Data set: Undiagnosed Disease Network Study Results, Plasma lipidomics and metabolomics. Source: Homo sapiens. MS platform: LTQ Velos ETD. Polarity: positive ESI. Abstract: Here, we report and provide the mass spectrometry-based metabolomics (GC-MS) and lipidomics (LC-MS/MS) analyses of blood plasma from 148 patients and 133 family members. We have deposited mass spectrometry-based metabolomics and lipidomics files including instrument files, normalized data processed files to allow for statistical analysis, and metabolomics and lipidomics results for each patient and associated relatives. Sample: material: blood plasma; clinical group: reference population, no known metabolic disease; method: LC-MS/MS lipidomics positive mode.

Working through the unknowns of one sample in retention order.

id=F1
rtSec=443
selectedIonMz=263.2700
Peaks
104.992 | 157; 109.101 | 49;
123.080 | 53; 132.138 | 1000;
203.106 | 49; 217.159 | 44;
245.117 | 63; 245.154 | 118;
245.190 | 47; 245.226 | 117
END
Best ion formula, uncertain: C14H35N2O2+. (p = 0.74).
Peak formulas, by exact mass: 132.138 C7H18NO+ | 109.101 C8H13+

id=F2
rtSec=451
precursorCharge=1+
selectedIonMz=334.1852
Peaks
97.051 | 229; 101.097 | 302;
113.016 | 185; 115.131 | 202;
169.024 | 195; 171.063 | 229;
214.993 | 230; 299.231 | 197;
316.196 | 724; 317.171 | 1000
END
Best ion formula, uncertain: C15H28NO7+. A better scan would help confirm this.

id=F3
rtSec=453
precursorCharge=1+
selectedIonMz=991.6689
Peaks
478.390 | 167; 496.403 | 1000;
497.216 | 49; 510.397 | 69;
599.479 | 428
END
Composition C48H101N2O14P2+; not identified further. A better scan would help confirm this. (p = 0.96).
Peak formulas, by exact mass: 599.479 C35H68O5P+ | 496.403 C26H60NO3P2+

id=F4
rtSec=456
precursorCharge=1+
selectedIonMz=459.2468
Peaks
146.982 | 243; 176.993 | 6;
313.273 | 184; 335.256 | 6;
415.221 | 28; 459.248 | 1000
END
[M+Na]+ of C21H41O7P; a weak lead is C=COP(=O)(O)OCC(O)COC(=O)CCCCCCCCCCCCCCC or something close to it. Likely class: Glycerophospholipids. (p = 0.51).
Ranked candidates for C21H41O7P [M+Na]+: C=COP(=O)(O)OCC(O)COC(=O)CCCCCCCCCCCCCCC, p=0.25 | CCCCCCCCCCCCCCCC(=O)OCC(O)COP1(=O)OCCO1 (in silico), p=0.10 | other, p=0.65
Peak formulas, by exact mass: 459.248 precursor | 415.221 C19H37NaO6P+ (C2H4O lost) | 313.273 C19H37O3+ | 146.982 C2H5NaO4P+

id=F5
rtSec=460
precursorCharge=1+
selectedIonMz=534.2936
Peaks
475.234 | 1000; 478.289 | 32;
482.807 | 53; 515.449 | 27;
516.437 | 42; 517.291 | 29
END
Composition C24H50KNO7P+; not identified further. A better scan would help confirm this. Much of the strong signal is not assigned to this ion.

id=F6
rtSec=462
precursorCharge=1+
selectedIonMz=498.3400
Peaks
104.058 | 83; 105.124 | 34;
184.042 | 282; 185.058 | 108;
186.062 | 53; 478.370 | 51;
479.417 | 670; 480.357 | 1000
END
Best ion formula, uncertain: C27H48NO7+. A better scan would help confirm this. Much of the strong signal is not assigned to this ion.

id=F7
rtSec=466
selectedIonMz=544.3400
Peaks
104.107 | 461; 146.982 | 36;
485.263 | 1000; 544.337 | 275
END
Likely the lipid LPC 20:4 (C28H50NO7P, [M+H]+). (p = 0.87).
Peak formulas, by exact mass: 544.337 precursor | 485.263 C25H42O7P+ (C3H9N lost) | 104.107 C5H14NO+

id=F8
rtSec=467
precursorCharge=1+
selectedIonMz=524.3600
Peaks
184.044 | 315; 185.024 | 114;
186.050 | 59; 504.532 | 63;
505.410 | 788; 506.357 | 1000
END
Composition C26H53NO7P+; not identified further. The selected precursor is its M+2 isotope peak.

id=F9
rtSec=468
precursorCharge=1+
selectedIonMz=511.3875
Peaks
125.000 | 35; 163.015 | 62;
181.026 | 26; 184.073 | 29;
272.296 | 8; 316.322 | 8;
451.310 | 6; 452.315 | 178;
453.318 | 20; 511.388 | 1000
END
Best ion formula, uncertain: C32H51N2O3+. Another ion of the same compound would help confirm this. (p = 0.50).
Peak formulas, by exact mass: 511.388 precursor | 452.315 C29H42NO3+ (C3H9N lost)

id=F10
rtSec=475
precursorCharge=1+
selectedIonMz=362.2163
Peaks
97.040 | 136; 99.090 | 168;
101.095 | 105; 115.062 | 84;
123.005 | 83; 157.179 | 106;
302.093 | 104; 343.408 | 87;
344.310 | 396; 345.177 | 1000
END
Composition C17H32NO7+; not identified further. A better scan would help confirm this.

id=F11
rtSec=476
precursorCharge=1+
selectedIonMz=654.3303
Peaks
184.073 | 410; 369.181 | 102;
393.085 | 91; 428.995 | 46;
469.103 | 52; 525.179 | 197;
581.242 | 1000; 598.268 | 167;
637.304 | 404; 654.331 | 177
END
Best ion formula, uncertain: C33H54NO8P2+. (p = 0.62).
Peak formulas, by exact mass: 654.331 precursor | 637.304 C33H51O8P2+ (NH3 lost) | 598.268 C29H46NO8P2+ (C4H8 lost) | 581.242 C29H43O8P2+ (C4H11N lost) | 525.179 C25H35O8P2+ | 393.085 C15H23O8P2+ | 369.181 C19H30O5P+ | 184.073 C5H15NO4P+

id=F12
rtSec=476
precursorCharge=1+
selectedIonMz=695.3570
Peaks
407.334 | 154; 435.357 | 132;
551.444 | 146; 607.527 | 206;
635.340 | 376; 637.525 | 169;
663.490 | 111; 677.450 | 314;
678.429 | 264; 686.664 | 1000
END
Best ion formula, uncertain: C35H57N2O8P2+. Another ion of the same compound would help confirm this.

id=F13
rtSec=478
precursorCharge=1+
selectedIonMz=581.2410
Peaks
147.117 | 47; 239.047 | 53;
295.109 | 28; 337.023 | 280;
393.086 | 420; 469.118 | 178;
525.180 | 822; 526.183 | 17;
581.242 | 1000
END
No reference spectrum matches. Candidate ion formulas, none certain: C29H43O8P2+ (96% of fragment height). Neutral losses: C4H8 to 525.180. By mass alone: 147.117 C11H15+.

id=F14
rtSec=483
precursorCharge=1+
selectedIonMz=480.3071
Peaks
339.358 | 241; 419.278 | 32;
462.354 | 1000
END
Best ion formula, uncertain: C23H47NO7P+. Much of the strong signal is not assigned to this ion.

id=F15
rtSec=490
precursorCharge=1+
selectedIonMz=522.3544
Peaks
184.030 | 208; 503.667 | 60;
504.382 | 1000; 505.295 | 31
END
Best ion formula, uncertain: C26H53NO7P+. Much of the strong signal is not assigned to this ion.

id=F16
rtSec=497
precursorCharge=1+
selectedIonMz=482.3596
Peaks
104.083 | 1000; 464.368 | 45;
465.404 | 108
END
Composition C24H53NO6P+; not identified further. Likely class: Glycerophospholipids. A better scan would help confirm this. (p = 0.97)

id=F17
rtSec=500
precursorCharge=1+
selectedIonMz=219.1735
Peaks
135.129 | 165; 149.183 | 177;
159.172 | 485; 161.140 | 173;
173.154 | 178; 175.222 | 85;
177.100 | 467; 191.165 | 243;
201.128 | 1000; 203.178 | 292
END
Best ion formula, uncertain: C15H23O+. A better scan would help confirm this.

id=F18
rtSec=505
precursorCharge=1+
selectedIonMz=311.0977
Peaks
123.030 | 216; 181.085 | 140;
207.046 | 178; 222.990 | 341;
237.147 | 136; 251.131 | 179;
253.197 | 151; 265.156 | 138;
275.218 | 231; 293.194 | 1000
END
Likely siloxane background ion. A better scan would help confirm this. (p = 0.93)

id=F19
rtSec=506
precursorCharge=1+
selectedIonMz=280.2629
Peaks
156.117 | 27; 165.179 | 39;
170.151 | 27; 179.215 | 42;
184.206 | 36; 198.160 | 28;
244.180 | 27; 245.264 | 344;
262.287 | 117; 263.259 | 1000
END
Best ion formula, uncertain: C18H34NO+. (p = 0.84)

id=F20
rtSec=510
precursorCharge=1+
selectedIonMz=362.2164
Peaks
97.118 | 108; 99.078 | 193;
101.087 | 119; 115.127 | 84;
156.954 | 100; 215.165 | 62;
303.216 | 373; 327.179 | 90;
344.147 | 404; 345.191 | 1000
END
C17H32NO7+; most likely C17H28O7 as [M+NH4]+. No structure assigned. A better scan would help confirm this. (p = 0.75).
Peak formulas, by exact mass: 345.191 C17H29O7+ (NH3 lost) | 327.179 C17H27O6+ (H2O + NH3 lost) | 303.216 C16H31O5+ (CHNO2 lost)

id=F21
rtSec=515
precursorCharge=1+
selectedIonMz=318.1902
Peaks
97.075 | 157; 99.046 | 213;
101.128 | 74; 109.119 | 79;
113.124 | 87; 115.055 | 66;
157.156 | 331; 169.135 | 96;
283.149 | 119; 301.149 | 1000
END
Composition C15H28NO6+; not identified further. A better scan would help confirm this.

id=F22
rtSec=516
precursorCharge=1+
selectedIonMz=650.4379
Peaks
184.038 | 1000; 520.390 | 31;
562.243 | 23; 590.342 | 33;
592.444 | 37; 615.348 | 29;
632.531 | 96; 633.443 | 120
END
Best ion formula, uncertain: C33H65NO9P+. A better scan would help confirm this.

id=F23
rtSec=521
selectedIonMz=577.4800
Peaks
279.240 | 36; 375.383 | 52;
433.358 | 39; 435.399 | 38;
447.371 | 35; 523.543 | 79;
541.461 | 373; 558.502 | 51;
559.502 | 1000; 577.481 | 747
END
Composition C36H65O5+; not identified further. A better scan would help confirm this.

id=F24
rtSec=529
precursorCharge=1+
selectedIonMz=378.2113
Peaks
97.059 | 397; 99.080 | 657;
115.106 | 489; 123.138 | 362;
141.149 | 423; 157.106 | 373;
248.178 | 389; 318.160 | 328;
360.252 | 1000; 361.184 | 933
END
Best ion formula, uncertain: C17H32NO8+. A better scan would help confirm this.

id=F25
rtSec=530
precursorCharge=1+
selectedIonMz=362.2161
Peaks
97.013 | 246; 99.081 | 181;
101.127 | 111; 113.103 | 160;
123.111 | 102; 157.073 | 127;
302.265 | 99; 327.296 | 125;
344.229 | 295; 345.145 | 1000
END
Composition C17H32NO7+; not identified further. A better scan would help confirm this.

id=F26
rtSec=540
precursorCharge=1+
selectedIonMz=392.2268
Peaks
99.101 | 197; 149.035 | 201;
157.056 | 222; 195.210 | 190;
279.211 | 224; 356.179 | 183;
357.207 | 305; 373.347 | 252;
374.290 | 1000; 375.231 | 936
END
Best ion formula, uncertain: C18H34NO8+. A better scan would help confirm this.

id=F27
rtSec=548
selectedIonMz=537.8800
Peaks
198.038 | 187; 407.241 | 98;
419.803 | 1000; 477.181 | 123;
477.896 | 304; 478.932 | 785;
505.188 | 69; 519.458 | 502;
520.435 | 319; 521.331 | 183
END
Likely inorganic or metal-containing ion. A better scan would help confirm this. (p = 0.63)

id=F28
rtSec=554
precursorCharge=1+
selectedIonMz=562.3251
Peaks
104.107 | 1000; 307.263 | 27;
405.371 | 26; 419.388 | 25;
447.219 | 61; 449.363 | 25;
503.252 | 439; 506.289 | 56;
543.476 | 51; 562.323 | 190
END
A weak lead: LPC 18:0, C26H54NO7P, [M+K]+. (p = 0.68).
Peak formulas, by exact mass: 562.323 precursor | 503.252 C23H45KO7P+ (C3H9N lost) | 104.107 C5H14NO+

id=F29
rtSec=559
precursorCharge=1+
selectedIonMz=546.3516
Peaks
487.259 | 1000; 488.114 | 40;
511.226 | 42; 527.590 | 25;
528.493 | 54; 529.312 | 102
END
Composition C26H54NNaO7P+; not identified further. A better scan would help confirm this. Much of the strong signal is not assigned to this ion.

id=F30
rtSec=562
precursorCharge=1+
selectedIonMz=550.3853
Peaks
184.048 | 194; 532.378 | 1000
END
Best ion formula, uncertain: C28H57NO7P+. A better scan would help confirm this.

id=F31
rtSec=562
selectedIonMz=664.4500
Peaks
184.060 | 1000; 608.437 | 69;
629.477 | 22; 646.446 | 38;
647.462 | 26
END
Best ion formula, uncertain: C34H67NO9P+. A better scan would help confirm this. (p = 0.79).
Peak formulas, by exact mass: 184.060 C8H10NO4+

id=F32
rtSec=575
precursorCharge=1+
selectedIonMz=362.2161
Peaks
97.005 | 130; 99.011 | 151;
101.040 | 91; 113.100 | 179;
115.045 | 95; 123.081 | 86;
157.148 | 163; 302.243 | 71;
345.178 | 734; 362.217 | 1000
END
Composition C17H32NO7+; not identified further. A better scan would help confirm this.

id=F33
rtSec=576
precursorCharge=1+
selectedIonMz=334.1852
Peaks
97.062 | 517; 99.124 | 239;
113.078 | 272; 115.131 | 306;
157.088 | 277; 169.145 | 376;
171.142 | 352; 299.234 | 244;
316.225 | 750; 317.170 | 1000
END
Composition C15H28NO7+; not identified further. A better scan would help confirm this.

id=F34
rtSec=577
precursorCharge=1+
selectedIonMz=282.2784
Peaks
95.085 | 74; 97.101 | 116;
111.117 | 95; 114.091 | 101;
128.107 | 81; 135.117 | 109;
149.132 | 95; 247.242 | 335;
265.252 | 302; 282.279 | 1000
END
A weak lead: FA 18:1 amide, C18H35NO, [M+H]+. (p = 0.53).
Peak formulas, by exact mass: 282.279 precursor | 265.252 C18H33O+ (NH3 lost) | 247.242 C18H31+ (H2O + NH3 lost) | 149.132 C11H17+ | 135.117 C10H15+ | 128.107 C7H14NO+ | 114.091 C6H12NO+ | 111.117 C8H15+ | 97.101 C7H13+ | 95.085 C7H11+
